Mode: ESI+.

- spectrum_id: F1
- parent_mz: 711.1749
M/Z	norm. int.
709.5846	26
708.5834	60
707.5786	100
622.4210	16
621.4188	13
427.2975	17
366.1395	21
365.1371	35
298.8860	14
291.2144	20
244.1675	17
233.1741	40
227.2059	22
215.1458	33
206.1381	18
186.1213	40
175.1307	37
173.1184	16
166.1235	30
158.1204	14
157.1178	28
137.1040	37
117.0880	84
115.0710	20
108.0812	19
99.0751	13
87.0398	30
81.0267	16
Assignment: Fragments with one fitting formula: 166.1235 C10H16NO+, 108.0812 C7H10N+. RT 434 s.

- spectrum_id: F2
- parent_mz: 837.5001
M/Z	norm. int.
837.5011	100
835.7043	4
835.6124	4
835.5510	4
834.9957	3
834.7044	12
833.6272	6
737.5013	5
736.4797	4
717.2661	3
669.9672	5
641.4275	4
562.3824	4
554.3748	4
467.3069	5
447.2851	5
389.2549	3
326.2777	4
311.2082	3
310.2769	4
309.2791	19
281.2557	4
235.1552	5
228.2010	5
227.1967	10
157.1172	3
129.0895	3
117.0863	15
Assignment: No annotation. RT 400 s.

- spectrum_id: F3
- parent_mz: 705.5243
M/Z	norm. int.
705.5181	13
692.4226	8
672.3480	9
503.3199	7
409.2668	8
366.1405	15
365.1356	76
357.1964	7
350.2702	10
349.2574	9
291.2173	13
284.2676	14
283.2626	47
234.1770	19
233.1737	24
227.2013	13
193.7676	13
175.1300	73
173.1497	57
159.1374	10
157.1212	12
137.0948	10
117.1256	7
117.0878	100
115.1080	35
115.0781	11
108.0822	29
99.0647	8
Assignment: Fragments with one fitting formula: 117.1256 C7H17O+, 99.0647 C3H7N4+. RT 416 s.

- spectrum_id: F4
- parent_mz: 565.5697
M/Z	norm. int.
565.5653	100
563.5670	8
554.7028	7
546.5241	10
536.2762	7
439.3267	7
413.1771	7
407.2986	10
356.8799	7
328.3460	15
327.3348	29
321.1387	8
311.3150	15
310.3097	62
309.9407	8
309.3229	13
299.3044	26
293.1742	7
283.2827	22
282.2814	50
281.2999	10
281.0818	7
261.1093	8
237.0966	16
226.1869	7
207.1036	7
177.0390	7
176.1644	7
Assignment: The ion is C36H73N2O2+. A better scan would help confirm this. RT 438 s.

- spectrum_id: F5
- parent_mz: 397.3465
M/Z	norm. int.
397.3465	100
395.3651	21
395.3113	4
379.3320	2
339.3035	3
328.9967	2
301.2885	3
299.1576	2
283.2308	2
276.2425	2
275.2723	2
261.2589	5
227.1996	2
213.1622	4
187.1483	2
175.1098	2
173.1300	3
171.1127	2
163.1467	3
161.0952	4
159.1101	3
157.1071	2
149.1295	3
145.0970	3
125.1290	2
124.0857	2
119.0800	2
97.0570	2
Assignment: Ion formula probably C28H45O+. RT 407 s.

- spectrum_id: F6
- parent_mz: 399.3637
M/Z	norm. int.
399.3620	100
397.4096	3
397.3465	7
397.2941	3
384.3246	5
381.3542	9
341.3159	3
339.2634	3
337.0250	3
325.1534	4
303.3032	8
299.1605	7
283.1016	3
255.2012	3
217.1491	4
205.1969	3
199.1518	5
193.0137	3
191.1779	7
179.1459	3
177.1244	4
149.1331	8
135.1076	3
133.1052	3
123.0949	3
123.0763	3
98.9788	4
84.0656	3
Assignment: Ion formula probably C28H47O+. A better scan would help confirm this. RT 419 s.

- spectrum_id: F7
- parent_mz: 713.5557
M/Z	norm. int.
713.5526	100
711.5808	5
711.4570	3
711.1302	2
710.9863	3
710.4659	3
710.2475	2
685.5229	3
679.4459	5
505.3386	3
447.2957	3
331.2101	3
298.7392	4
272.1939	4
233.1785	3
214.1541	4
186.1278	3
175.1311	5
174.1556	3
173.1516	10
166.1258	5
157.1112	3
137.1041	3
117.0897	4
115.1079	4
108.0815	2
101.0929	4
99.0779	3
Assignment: Precursor loses C2H4 to 685.5229. Fragments with one fitting formula: 108.0815 C7H10N+. RT 410 s.

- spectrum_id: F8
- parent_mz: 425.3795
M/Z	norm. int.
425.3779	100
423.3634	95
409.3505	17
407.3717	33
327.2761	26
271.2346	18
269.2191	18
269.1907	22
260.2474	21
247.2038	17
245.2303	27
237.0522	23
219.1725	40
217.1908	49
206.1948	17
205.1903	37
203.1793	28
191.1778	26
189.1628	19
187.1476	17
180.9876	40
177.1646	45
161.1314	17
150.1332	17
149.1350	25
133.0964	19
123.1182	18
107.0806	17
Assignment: Ion formula probably C30H49O+. RT 405 s.

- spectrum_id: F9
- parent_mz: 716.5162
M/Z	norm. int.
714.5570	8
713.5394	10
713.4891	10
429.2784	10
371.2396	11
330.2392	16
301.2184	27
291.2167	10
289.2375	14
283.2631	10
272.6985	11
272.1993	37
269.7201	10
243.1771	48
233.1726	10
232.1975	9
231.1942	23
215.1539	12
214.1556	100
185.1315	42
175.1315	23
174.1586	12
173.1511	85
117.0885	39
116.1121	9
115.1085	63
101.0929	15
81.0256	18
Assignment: Ion formula probably C35H74NO13+. The call may need more than this one scan. Confidence 0.68. RT 417 s.
Peak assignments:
  371.2396 C20H35O6+
  330.2392 C21H32NO2+
  291.2167 C15H31O5+
  289.2375 C16H33O4+
  283.2631 C18H35O2+
  272.1993 C18H26NO+
  233.1726 C12H25O4+
  231.1942 C13H27O3+
  185.1315 C14H17+
  175.1315 C9H19O3+
  173.1511 C10H21O2+

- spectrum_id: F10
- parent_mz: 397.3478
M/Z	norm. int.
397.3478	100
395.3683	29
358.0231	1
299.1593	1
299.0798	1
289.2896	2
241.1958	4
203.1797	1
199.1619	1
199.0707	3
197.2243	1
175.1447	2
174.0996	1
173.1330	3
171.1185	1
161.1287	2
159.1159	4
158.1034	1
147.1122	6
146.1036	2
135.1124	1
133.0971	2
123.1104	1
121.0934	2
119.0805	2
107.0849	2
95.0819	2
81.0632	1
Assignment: The ion is C28H45O+. A better scan would help confirm this. RT 413 s.

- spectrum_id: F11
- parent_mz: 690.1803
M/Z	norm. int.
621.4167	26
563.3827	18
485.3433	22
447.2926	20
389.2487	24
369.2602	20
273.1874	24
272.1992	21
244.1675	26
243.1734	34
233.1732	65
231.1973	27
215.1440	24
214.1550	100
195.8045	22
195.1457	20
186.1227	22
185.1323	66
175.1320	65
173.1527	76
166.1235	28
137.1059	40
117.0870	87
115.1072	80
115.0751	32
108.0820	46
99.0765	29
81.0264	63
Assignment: Fragments with one fitting formula: 166.1235 C10H16NO+, 108.0820 C7H10N+. RT 412 s.

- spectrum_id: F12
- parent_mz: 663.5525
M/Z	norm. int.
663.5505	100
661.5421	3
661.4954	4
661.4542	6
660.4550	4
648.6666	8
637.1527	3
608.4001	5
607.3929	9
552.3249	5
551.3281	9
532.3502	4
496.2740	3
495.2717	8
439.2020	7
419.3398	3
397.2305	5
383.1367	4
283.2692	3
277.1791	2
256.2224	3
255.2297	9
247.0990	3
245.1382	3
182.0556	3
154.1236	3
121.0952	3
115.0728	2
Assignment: Fragments with one fitting formula: 154.1236 C9H16NO+, 121.0952 C4H13N2O2+. RT 434 s.

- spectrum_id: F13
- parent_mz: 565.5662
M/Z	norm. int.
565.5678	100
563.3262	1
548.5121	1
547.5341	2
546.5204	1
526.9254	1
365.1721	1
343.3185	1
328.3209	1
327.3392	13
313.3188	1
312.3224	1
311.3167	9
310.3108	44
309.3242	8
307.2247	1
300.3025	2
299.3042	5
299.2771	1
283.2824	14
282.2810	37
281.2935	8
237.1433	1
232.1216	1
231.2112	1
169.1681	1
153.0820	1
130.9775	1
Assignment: Likely N-[2-(hexadecanoylamino)ethyl]octadecanamide, CCCCCCCCCCCCCCCCCC(=O)NCCNC(=O)CCCCCCCCCCCCCCC or a close isomer (C36H72N2O2, [M+H]+). RT 442 s.

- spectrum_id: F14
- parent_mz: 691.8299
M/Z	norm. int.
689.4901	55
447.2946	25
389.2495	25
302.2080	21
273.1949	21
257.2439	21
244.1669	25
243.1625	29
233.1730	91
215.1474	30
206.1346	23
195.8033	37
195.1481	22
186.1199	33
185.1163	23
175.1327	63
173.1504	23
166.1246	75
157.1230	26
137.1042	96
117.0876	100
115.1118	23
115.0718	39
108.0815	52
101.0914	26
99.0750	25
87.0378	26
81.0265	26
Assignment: Fragments with one fitting formula: 157.1230 C9H17O2+, 108.0815 C7H10N+. RT 402 s.

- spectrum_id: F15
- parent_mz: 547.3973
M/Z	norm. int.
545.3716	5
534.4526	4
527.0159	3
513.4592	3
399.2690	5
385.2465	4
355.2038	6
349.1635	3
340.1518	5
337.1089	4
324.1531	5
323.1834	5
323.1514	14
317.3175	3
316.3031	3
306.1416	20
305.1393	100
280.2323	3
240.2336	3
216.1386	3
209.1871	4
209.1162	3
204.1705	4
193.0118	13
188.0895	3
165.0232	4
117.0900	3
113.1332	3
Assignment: Likely formula C33H54O6 ([M+H]+, ion C33H55O6+). Class: Benzene and substituted derivatives. Confidence 0.92. RT 433 s.
Ranked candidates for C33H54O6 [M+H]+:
  Tris(2-ethylhexyl)trimellitate, CCCCC(CC)COC(=O)c1ccc(C(=O)OCC(CC)CCCC)c(C(=O)OCC(CC)CCCC)c1: 0.30
  trioctyl benzene-1,2,4-tricarboxylate, CCCCCCCCOC(=O)c1ccc(C(=O)OCCCCCCCC)c(C(=O)OCCCCCCCC)c1: 0.14
  tris(6-methylheptyl) benzene-1,2,4-tricarboxylate, CC(C)CCCCCOC(=O)c1ccc(C(=O)OCCCCCC(C)C)c(C(=O)OCCCCCC(C)C)c1: 0.09
  trioctan-2-yl benzene-1,2,4-tricarboxylate, CCCCCCC(C)OC(=O)c1ccc(C(=O)OC(C)CCCCCC)c(C(=O)OC(C)CCCCCC)c1: 0.04
  something else: 0.43
Peak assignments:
  399.2690 C22H39O6+
  323.1834 C18H27O5+
  305.1393 C17H21O5+
  193.0118 C9H5O5+

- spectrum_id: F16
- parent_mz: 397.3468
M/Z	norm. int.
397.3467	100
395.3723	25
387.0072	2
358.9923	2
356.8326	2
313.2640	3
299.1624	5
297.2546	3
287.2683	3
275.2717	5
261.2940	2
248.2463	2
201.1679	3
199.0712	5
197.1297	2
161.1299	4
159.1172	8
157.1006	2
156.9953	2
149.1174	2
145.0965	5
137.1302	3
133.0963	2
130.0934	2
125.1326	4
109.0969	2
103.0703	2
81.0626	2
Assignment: The ion is C28H45O+. A better scan would help confirm this. RT 412 s.

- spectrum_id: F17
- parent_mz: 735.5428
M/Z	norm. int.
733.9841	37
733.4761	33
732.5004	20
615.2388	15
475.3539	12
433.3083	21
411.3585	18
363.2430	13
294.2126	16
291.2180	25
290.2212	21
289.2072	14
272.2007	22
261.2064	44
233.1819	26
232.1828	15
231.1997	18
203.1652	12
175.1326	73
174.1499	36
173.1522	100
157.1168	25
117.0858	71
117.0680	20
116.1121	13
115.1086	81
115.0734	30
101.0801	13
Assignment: Fragments with one fitting formula: 174.1499 C9H20NO2+, 101.0801 C3H9N4+. RT 422 s.

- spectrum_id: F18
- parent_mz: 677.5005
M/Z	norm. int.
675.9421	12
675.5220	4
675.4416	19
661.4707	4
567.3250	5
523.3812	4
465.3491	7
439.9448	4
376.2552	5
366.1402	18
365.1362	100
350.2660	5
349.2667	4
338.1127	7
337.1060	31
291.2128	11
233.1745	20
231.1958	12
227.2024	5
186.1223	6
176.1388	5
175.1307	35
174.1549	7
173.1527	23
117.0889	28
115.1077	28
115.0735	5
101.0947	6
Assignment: Ion formula probably C37H70N2NaO7+. A better scan would help confirm this. RT 398 s.

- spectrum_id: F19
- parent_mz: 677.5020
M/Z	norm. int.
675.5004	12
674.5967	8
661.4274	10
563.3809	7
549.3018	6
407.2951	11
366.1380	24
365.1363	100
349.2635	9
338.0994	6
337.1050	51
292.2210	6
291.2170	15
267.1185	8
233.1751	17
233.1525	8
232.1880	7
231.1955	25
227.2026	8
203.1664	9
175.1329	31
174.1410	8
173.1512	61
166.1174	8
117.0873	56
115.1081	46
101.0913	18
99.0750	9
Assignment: Ion formula probably C37H70N2NaO7+. A better scan would help confirm this. RT 397 s.

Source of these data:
Species: Homo sapiens
Mass spectrometer: maXis
Clinical group: healthy
Material: skin
Data set: DrugMetabolism
MassIVE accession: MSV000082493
